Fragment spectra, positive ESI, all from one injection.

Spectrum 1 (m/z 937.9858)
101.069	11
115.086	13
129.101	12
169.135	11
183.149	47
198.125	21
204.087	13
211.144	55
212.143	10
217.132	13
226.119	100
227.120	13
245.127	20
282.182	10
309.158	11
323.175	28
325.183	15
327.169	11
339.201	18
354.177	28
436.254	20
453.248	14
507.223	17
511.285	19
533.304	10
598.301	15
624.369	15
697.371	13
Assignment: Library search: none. Formula: undetermined. It comes off at 5.0 min.

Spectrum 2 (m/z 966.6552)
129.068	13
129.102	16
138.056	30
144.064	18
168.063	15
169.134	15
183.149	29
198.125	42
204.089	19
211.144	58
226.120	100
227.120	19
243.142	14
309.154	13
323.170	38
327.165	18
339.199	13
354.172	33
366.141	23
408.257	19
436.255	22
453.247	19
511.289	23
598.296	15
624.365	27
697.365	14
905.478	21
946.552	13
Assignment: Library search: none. Formula: undetermined. Small ions: 169.134 C9H17N2O+, 129.102 C6H13N2O+. It comes off at 5.0 min.

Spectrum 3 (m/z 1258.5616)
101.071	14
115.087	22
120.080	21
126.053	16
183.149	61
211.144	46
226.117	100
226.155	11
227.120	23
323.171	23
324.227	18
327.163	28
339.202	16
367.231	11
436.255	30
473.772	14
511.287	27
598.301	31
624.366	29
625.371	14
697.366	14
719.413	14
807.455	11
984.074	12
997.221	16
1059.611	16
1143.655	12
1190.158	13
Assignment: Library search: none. Formula: undetermined. Small ions: 115.087 C5H11N2O+, 101.071 C4H9N2O+. It comes off at 5.0 min.

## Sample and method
Sample origin: Homo sapiens
MS platform: maXis
This injection: clinical group: healthy; method: positive ESI, C18 RP-UPLC, maXis Impact, 10 uL injection; extract: methanol-water (4:1); material: breast milk
MassIVE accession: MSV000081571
